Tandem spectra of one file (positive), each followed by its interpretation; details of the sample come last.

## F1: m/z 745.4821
strong (>30%): 601.5192 [C39H69O4+] 148.9955 [C2H7NaO4P+] 745.4780 [precursor] 619.4688 602.5244 262.2519 617.5130 [C39H69O5+] 620.4751 597.4865
medium (5-30%): 618.5153 544.5075 573.4880 [C37H65O4+] 339.2841 263.2541 603.5251 337.2707 562.5110 599.4955
Annotation: Best ion formula, uncertain: C41H71NaO8P+. This scan alone may not settle the call. Retention time: 631 s.
Candidates for C41H71O8P [M+Na]+, with the chance of each: CCC=CCC=CCC=CCCCCCCCC(=O)OC(COC(=O)CCCCCCCC=CCC=CCCCCC)COP(=O)(O)OCC: 26% | other: 74%

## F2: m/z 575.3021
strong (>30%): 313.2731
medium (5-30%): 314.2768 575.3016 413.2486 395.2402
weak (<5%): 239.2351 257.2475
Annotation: Ranked ion formulas (unconfirmed): C28H47O12+, score 0.19. Retention time: 396 s.

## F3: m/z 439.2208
strong (>30%): 439.2197 [precursor]
medium (5-30%): 176.9908 [C3H7NaO5P+] 437.2239 337.1677
Annotation: Best ion formula, uncertain: C21H37NaO6P+. Retention time: 443 s.
Candidates for C21H37O6P [M+Na]+, with the chance of each: CPA(18:2(9Z,12Z)/0:0), CCCCCC=CCC=CCCCCCCCC(=O)OCC1COP(=O)(O)O1: 22% | other: 78%

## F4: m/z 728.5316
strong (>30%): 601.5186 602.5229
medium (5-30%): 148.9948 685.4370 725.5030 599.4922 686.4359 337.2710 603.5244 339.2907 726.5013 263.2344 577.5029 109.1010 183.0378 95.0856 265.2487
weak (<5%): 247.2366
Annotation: Small ions: 109.1010 C8H13+, 95.0856 C7H11+. Retention time: 746 s.

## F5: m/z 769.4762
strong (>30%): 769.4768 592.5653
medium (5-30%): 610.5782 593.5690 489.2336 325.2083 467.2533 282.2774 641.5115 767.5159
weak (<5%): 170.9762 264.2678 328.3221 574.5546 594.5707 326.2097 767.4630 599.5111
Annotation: Best ion formula, uncertain: C43H71NaO8P+. Another ion of the same compound would help confirm this. Retention time: 675 s.

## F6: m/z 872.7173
strong (>30%): 643.5269 692.6561 644.5297 693.6586 710.6630 [C44H88NO5+] 283.0174
medium (5-30%): 869.5440 280.2626 [C18H34NO+] 711.6662 870.5488 605.2944 262.2509 [C18H32N+] 379.2801 [C23H39O4+] 855.5036 184.0730 [C12H10NO+] 298.2777 645.5295 674.6359 [C44H84NO3+]
Annotation: Ion C50H98NO10+, likely [M+H]+ of C50H97NO10; structure open. Likely class: Sphingolipids. Retention time: 565 s.

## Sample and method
Source given for the study: food metagenome
Mass spectrometer: maXis
Study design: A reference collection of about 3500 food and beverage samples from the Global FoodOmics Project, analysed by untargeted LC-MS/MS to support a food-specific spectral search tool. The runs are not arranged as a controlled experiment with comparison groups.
Run details: material: food and beverage; method: C18 RP-UHPLC, Bruker maXis Impact Q-TOF, positive mode LC-MS/MS; extract: ethanol
Project: Global Foodomics dataset 3500
Keywords: food
